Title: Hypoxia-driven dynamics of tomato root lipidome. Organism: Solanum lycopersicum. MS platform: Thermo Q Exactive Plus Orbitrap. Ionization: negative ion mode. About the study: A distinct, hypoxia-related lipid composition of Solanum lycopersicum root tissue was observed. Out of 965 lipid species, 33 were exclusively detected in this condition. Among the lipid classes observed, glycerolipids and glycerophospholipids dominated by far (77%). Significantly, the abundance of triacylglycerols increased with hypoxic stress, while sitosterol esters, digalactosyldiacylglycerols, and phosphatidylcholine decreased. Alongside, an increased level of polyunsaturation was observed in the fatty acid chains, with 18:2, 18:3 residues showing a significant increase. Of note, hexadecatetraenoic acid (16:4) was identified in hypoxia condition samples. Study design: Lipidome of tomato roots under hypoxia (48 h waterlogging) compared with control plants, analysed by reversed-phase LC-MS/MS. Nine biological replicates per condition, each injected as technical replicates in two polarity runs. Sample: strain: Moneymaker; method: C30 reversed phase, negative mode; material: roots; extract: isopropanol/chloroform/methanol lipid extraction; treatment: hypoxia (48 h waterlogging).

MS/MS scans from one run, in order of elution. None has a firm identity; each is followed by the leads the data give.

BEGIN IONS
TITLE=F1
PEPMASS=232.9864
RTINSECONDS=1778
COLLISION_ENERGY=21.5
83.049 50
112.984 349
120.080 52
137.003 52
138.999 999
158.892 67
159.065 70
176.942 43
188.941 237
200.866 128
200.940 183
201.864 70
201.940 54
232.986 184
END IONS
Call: Likely inorganic or metal-containing ion. Estimated probability 0.80. The spectrum may be mixed.

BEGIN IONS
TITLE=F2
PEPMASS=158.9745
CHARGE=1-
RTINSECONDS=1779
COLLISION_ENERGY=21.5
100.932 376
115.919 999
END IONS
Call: Likely inorganic or metal-containing ion. Estimated probability 0.80.

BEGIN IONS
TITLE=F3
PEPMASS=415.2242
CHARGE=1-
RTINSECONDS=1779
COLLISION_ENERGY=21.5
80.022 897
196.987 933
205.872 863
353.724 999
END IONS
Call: Ion formula probably C23H31N2O5-. A better scan would help confirm this. Some main peaks are unassigned, so the spectrum may be mixed.

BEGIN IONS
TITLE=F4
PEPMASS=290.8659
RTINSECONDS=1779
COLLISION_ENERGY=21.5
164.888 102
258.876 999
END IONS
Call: Likely inorganic or metal-containing ion. A better scan would help confirm this. Estimated probability 0.78.

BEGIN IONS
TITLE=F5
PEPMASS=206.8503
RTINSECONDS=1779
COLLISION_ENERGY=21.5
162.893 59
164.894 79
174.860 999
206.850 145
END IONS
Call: Likely inorganic or metal-containing ion. Estimated probability 0.80. The spectrum may be mixed.

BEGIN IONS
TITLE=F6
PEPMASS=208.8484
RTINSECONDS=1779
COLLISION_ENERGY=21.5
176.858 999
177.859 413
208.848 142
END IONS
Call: Likely inorganic or metal-containing ion. Estimated probability 0.80.

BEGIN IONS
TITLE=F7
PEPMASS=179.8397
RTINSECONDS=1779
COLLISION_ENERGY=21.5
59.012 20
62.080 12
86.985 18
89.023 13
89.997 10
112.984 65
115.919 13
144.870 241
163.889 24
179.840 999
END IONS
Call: Likely inorganic or metal-containing ion. Estimated probability 0.80.

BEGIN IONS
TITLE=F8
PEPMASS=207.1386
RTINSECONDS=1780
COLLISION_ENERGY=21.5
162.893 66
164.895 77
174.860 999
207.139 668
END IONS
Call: Likely inorganic or metal-containing ion. Estimated probability 0.80. The spectrum may be mixed.

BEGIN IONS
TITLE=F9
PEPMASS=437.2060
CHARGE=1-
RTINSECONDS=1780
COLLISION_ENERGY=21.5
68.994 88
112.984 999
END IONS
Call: Ion formula probably C23H30N2NaO5-. This ion alone may not settle the call.

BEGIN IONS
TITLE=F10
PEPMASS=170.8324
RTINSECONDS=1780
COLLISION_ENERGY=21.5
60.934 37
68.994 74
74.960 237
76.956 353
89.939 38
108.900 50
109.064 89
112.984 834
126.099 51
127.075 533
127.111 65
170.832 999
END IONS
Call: Likely inorganic or metal-containing ion. Estimated probability 0.80. The spectrum may be mixed.

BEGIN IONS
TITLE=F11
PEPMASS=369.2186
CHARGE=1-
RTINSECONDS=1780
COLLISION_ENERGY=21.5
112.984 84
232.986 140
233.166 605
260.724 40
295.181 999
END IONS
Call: Ion formula probably C22H29N2O3-. This ion alone may not settle the call. Estimated probability 0.60.
Fragment ions: m/z 295.181 C19H23N2O- (loss of C3H6O2); m/z 233.166 C14H21N2O-

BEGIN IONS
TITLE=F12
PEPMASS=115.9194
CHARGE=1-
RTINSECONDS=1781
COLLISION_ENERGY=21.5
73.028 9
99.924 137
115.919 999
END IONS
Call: Likely inorganic or metal-containing ion. Estimated probability 0.80.

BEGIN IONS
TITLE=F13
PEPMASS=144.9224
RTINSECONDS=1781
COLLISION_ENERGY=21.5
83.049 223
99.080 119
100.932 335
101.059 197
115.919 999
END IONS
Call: Likely inorganic or metal-containing ion. Estimated probability 0.80.

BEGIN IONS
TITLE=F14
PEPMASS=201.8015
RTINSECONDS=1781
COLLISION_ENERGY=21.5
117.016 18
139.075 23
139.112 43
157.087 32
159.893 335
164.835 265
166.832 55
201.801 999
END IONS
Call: Likely inorganic or metal-containing ion. Estimated probability 0.80. The spectrum may be mixed.

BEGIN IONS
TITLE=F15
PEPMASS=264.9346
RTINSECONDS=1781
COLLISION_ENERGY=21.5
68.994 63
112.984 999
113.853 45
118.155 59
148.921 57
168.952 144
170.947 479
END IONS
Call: Likely inorganic or metal-containing ion. Estimated probability 0.80.

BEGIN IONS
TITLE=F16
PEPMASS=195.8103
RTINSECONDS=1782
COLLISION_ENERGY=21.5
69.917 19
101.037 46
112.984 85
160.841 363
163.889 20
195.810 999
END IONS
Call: Likely inorganic or metal-containing ion. Estimated probability 0.80.

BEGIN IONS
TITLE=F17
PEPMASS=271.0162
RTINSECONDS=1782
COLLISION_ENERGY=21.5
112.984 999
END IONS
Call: Likely inorganic or metal-containing ion. Estimated probability 0.80.

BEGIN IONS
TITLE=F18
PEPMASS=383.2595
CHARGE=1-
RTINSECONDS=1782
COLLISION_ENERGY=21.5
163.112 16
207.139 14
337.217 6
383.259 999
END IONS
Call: Likely formula C25H36O3 ([M-H]-, ion C25H35O3-). Class: Benzene and substituted derivatives. Estimated probability 0.99.
Fragment ions: m/z 383.259 precursor; m/z 337.217 C23H29O2- (loss of C2H6O); m/z 207.139 C13H19O2-

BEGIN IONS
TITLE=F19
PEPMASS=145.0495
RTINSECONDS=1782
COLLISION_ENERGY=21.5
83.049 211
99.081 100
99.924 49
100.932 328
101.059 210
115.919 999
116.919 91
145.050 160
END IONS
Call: Likely inorganic or metal-containing ion. A better scan would help confirm this. Estimated probability 0.78. The spectrum may be mixed.

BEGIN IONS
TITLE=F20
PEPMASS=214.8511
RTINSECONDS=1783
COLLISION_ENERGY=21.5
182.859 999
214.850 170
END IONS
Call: Likely inorganic or metal-containing ion. A better scan would help confirm this. Estimated probability 0.78. The spectrum may be mixed.

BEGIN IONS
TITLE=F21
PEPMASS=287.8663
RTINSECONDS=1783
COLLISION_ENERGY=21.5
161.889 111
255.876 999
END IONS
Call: Likely inorganic or metal-containing ion. A better scan would help confirm this. Estimated probability 0.78.

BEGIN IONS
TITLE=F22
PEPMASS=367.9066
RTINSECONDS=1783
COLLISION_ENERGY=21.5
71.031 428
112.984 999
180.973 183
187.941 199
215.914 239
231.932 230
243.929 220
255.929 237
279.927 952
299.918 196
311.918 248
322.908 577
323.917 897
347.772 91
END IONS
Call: Likely inorganic or metal-containing ion. Estimated probability 0.80.

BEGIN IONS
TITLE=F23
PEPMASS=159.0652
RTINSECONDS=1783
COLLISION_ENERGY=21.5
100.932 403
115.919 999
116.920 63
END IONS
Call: Likely inorganic or metal-containing ion. Estimated probability 0.80. The spectrum may be mixed.

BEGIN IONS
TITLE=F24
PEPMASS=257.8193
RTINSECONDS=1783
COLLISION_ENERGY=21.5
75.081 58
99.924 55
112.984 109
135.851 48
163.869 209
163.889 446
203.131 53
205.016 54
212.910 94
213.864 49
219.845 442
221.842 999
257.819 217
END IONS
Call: Likely inorganic or metal-containing ion. Estimated probability 0.80.

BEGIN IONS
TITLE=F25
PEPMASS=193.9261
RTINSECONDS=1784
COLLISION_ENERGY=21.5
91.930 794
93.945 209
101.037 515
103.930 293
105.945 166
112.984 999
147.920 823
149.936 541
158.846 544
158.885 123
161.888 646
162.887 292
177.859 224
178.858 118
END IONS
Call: Likely inorganic or metal-containing ion. Estimated probability 0.80. The spectrum may be mixed.

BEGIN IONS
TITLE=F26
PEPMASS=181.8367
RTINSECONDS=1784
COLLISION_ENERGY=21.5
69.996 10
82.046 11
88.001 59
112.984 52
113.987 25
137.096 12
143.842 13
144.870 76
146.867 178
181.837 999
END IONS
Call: Likely inorganic or metal-containing ion. Estimated probability 0.80.

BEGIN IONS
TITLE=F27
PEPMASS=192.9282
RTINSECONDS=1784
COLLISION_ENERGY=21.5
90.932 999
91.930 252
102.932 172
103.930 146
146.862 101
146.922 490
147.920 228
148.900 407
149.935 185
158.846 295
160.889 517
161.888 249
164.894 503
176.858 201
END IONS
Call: Likely inorganic or metal-containing ion. Estimated probability 0.80. The spectrum may be mixed.

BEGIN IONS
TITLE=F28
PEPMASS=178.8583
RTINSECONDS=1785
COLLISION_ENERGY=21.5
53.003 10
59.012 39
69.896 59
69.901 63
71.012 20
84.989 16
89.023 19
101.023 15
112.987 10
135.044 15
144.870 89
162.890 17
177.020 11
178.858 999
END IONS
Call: Likely inorganic or metal-containing ion. A better scan would help confirm this. Estimated probability 0.78.

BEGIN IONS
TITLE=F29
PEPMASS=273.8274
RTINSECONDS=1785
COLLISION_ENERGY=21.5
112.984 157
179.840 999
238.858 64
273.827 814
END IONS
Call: Likely inorganic or metal-containing ion. A better scan would help confirm this. Estimated probability 0.78.
